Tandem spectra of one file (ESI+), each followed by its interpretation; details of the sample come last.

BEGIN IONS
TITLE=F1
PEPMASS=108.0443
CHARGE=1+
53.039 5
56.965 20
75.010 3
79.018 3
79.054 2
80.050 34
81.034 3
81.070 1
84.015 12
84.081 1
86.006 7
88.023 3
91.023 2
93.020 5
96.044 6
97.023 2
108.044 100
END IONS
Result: Likely formula C6H5NO ([M+H]+, ion C6H6NO+). (p = 0.77). RT = 117 s.
Annotated peaks: m/z 53.039 C4H5+ (C2HNO lost); m/z 79.018 C5H3O+ (CH3N lost); m/z 80.050 C5H6N+ (CO lost); m/z 81.034 C5H5O+ (HCN lost); m/z 93.020 C5H3NO+•; m/z 108.044 C6H6NO+ precursor

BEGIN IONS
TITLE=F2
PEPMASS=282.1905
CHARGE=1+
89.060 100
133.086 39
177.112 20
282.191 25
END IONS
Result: [M+NH4]+ of C12H24O6, probably 18-Crown-6, C1COCCOCCOCCOCCOCCO1. (p = 0.79). RT = 120 s.
Annotated peaks: m/z 89.060 C4H9O2+ (C8H19NO4 lost); m/z 177.112 C8H17O4+ (C4H11NO2 lost); m/z 282.191 C12H28NO6+ precursor
Candidates for C12H24O6 [M+NH4]+, with the chance of each: 18-Crown-6, C1COCCOCCOCCOCCOCCO1: 0.79; none of these: 0.21

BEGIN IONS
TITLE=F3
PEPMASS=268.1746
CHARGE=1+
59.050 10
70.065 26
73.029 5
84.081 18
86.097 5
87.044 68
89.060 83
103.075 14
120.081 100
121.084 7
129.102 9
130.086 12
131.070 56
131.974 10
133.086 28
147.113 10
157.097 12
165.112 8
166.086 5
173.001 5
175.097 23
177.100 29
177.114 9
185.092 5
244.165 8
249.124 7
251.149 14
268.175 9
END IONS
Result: Ion formula probably C11H26NO6+. A better scan would help confirm this. (p = 0.90). RT = 122 s.
Annotated peaks: m/z 59.050 C3H7O+; m/z 73.029 C3H5O2+ (C8H21NO4 lost); m/z 87.044 C4H7O2+ (C7H19NO4 lost); m/z 89.060 C4H9O2+ (C7H17NO4 lost); m/z 103.075 C5H11O2+ (C6H15NO4 lost); m/z 131.070 C6H11O3+ (C5H15NO3 lost); m/z 165.112 C7H17O4+ (C4H9NO2 lost); m/z 166.086 C9H12NO2+ (C2H14O4 lost); m/z 175.097 C8H15O4+ (C3H11NO2 lost); m/z 251.149 C11H23O6+ (NH3 lost); m/z 268.175 C11H26NO6+ precursor

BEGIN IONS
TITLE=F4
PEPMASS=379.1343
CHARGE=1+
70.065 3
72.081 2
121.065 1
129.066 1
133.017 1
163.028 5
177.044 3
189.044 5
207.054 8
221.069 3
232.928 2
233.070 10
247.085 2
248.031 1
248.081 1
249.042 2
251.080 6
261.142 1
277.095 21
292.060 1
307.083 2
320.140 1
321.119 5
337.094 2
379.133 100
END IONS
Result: Small ions: 72.081 C4H10N+, 70.065 C4H8N+. RT = 123 s

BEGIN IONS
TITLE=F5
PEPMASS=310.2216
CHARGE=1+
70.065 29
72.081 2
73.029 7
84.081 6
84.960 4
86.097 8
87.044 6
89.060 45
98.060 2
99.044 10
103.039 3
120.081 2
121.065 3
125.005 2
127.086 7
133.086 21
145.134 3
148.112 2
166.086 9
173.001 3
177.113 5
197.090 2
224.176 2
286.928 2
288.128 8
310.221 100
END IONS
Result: Ion formula probably C14H32NO6+. A better scan would help confirm this. (p = 0.79). RT = 124 s.
Annotated peaks: m/z 70.065 C4H8N+; m/z 72.081 C4H10N+; m/z 73.029 C3H5O2+; m/z 84.081 C5H10N+; m/z 86.097 C5H12N+; m/z 87.044 C4H7O2+; m/z 89.060 C4H9O2+; m/z 98.060 C5H8NO+; m/z 99.044 C5H7O2+; m/z 103.039 C4H7O3+; m/z 120.081 C8H10N+ (C6H22O6 lost); m/z 121.065 C8H9O+ (C6H23NO5 lost); m/z 148.112 C10H14N+ (C4H18O6 lost); m/z 166.086 C9H12NO2+ (C5H20O4 lost); m/z 177.113 C8H17O4+ (C6H15NO2 lost); m/z 310.221 C14H32NO6+ precursor

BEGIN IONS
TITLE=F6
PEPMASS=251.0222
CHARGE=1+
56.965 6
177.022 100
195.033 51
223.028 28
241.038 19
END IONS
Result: Reads as calcium adduct ion (CaC10H11O5+). (p = 0.95). RT = 125 s

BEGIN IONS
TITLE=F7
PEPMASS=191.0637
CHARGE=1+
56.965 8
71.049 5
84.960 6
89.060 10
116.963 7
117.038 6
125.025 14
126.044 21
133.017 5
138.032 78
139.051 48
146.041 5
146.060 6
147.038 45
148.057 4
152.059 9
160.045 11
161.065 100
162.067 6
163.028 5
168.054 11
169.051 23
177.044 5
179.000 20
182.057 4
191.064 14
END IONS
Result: No confident match or formula. RT = 126 s

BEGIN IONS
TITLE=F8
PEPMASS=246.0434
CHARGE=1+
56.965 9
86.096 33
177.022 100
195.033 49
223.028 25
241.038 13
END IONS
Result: Reads as calcium adduct ion (CaC11H12NO3+). (p = 0.63). RT = 127 s

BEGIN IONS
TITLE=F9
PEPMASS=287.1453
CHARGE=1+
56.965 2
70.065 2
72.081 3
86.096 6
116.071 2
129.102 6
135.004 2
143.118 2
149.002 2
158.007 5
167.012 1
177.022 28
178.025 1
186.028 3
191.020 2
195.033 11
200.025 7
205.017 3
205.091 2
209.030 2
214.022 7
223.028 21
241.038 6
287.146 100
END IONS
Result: Small ions: 86.096 C5H12N+, 72.081 C4H10N+, 70.065 C4H8N+. Often a marker: 86.096 (leucine or isoleucine immonium); isomers are possible. RT = 127 s

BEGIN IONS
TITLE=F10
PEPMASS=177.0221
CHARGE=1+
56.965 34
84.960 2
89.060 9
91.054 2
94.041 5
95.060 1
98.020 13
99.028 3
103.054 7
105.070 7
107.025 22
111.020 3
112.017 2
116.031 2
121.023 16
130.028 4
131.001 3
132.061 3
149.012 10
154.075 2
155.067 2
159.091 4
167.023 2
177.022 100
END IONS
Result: Small ions: 89.060 C4H9O2+. Often a marker: 89.060 (polyethylene glycol unit); isomers are possible. RT = 128 s

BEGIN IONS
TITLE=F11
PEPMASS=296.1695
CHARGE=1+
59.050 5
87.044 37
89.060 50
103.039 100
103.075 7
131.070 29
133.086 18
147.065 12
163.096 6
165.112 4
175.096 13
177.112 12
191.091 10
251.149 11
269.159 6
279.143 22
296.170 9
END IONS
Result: [M+NH4]+ of C12H22O7; best candidate, uncertain: 1,4,7,10,13,16-hexaoxacyclooctadecan-2-one, O=C1COCCOCCOCCOCCOCCO1. (p = 0.66). RT = 129 s.
Annotated peaks: m/z 59.050 C3H7O+; m/z 87.044 C4H7O2+; m/z 89.060 C4H9O2+; m/z 103.039 C4H7O3+ (C8H19NO4 lost); m/z 103.075 C5H11O2+ (C7H15NO5 lost); m/z 131.070 C6H11O3+ (C6H15NO4 lost); m/z 147.065 C6H11O4+ (C6H15NO3 lost); m/z 163.096 C7H15O4+ (C5H11NO3 lost); m/z 165.112 C7H17O4+ (C5H9NO3 lost); m/z 175.096 C8H15O4+ (C4H11NO3 lost); m/z 177.112 C8H17O4+ (C4H9NO3 lost); m/z 191.091 C8H15O5+ (C4H11NO2 lost); m/z 251.149 C11H23O6+ (CH3NO lost); m/z 269.159 C11H25O7+ (HCN lost); m/z 279.143 C12H23O7+ (NH3 lost); m/z 296.170 C12H26NO7+ precursor
Candidates for C12H22O7 [M+NH4]+, with the chance of each: 1,4,7,10,13,16-hexaoxacyclooctadecan-2-one, O=C1COCCOCCOCCOCCOCCO1: 0.66; none of these: 0.34

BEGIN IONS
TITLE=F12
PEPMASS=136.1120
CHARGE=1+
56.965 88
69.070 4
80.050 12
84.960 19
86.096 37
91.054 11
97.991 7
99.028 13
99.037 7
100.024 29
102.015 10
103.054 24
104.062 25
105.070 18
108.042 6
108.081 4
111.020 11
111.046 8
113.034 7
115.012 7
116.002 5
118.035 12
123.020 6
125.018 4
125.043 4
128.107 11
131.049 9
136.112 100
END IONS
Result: The ion is C9H14N+. RT = 129 s

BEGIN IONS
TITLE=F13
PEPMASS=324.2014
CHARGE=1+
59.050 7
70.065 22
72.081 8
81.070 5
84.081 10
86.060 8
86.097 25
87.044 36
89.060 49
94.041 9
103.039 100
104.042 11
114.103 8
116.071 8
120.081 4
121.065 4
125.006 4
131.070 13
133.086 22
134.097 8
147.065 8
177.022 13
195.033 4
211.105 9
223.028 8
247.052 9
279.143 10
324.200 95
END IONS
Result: [M+CH3CN+H]+ of C12H26O7; best candidate, uncertain: Hexaethylene glycol, OCCOCCOCCOCCOCCOCCO. This ion alone may not settle the call. (p = 0.52). RT = 129 s.
Annotated peaks: m/z 59.050 C3H7O+; m/z 70.065 C4H8N+; m/z 72.081 C4H10N+; m/z 81.070 C6H9+; m/z 84.081 C5H10N+; m/z 86.060 C4H8NO+; m/z 86.097 C5H12N+; m/z 87.044 C4H7O2+; m/z 89.060 C4H9O2+; m/z 103.039 C4H7O3+; m/z 116.071 C5H10NO2+; m/z 120.081 C8H10N+; m/z 121.065 C8H9O+; m/z 131.070 C6H11O3+ (C8H19NO4 lost); m/z 134.097 C9H12N+ (C5H18O7 lost); m/z 147.065 C6H11O4+ (C8H19NO3 lost); m/z 279.143 C12H23O7+ (C2H7N lost); m/z 324.200 C14H30NO7+ precursor

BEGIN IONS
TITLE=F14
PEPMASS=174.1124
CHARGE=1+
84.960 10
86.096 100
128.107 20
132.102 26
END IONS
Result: [M+H]+ of C8H15NO3; a weak lead is N-acetyl-l-leucine, CC(=O)NC(CC(C)C)C(=O)O or something close to it. (p = 0.62). RT = 130 s.
Annotated peaks: m/z 86.096 C5H12N+ (C3H4O3 lost); m/z 128.107 C7H14NO+ (CH2O2 lost); m/z 132.102 C6H14NO2+ (C2H2O lost)
Candidates for C8H15NO3 [M+H]+, with the chance of each: N-acetyl-l-leucine, CC(=O)NC(CC(C)C)C(=O)O: 0.62; N-Acetyl-allo-isoleucine, CCC(C)C(NC(C)=O)C(=O)O: 0.06; N-acetyl-d-norleucine, CCCCC(NC(C)=O)C(=O)O: 0.06; none of these: 0.26

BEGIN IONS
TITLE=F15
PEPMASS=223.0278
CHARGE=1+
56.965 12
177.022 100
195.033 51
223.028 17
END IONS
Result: Reads as calcium adduct ion (CaC9H11O4+). (p = 0.56). RT = 131 s

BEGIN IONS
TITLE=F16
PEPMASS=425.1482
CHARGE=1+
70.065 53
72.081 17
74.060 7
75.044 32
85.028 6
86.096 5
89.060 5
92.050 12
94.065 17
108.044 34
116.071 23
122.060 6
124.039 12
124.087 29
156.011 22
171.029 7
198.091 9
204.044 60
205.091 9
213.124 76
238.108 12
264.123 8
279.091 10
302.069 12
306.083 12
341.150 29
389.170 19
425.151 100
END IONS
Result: Likely formula C18H24N4O6S ([M+H]+, ion C18H25N4O6S+). (p = 0.90). RT = 132 s.
Annotated peaks: m/z 70.065 C4H8N+; m/z 72.081 C4H10N+; m/z 74.060 C3H8NO+; m/z 75.044 C3H7O2+; m/z 85.028 C4H5O2+; m/z 86.096 C5H12N+; m/z 89.060 C4H9O2+; m/z 92.050 C6H6N+; m/z 94.065 C6H8N+; m/z 108.044 C6H6NO+; m/z 116.071 C5H10NO2+; m/z 122.060 C7H8NO+; m/z 124.039 C6H6NO2+; m/z 124.087 C6H10N3+; m/z 156.011 C6H6NO2S+; m/z 171.029 C7H7O5+; m/z 205.091 C12H15NS+•; m/z 213.124 C10H17N2O3+; m/z 238.108 C12H16NO4+ (C6H9N3O2S lost); m/z 264.123 C14H18NO4+ (C4H7N3O2S lost); m/z 279.091 C12H15N4O2S+ (C6H10O4 lost); m/z 302.069 C12H16NO6S+ (C6H9N3 lost); m/z 306.083 C14H14N2O6+•; m/z 425.151 C18H25N4O6S+ precursor
Candidates for C18H24N4O6S [M+H]+, with the chance of each: Cc1cc(C)nc(NS(=O)(=O)c2ccc(NC3OC(C)C(O)C(O)C3O)cc2)n1 (in silico): 0.22; none of these: 0.78

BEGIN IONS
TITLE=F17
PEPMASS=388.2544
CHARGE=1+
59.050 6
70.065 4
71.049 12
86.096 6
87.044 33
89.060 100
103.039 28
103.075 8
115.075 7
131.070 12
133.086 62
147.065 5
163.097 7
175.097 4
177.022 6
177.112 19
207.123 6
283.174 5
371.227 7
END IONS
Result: [M+NH4]+ of C16H34O9, probably Octaethylene glycol, OCCOCCOCCOCCOCCOCCOCCOCCO. Likely class: Organooxygen compounds. (p = 0.83). RT = 132 s.
Annotated peaks: m/z 59.050 C3H7O+; m/z 71.049 C4H7O+; m/z 87.044 C4H7O2+; m/z 89.060 C4H9O2+; m/z 103.039 C4H7O3+; m/z 103.075 C5H11O2+; m/z 115.075 C6H11O2+; m/z 131.070 C6H11O3+; m/z 147.065 C6H11O4+; m/z 163.097 C7H15O4+; m/z 175.097 C8H15O4+; m/z 177.112 C8H17O4+; m/z 207.123 C9H19O5+ (C7H19NO4 lost); m/z 283.174 C12H27O7+ (C4H11NO2 lost); m/z 371.227 C16H35O9+ (NH3 lost)
Candidates for C16H34O9 [M+NH4]+, with the chance of each: Octaethylene glycol, OCCOCCOCCOCCOCCOCCOCCOCCO: 0.83; none of these: 0.17

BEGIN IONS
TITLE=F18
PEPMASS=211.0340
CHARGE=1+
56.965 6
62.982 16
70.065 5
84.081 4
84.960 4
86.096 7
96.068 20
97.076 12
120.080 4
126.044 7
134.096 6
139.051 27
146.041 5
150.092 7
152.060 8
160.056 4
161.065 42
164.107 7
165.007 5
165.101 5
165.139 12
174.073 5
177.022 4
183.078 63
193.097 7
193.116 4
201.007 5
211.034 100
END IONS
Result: Not annotated. RT = 133 s

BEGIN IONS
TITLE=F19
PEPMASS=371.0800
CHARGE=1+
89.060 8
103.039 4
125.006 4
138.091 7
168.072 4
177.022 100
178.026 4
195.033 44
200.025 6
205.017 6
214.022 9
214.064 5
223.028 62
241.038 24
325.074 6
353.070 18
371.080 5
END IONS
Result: Likely metal adduct ion. A better scan would help confirm this. (p = 0.77). RT = 134 s

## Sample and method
Organism or sample type: Homo sapiens
Instrument: Q Exactive
Study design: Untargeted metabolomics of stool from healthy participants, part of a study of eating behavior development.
Method: C18 RP-UHPLC, Q Exactive, positive mode
Clinical group: healthy
Material: stool
Extract: ethanol-water (9:1)
Study: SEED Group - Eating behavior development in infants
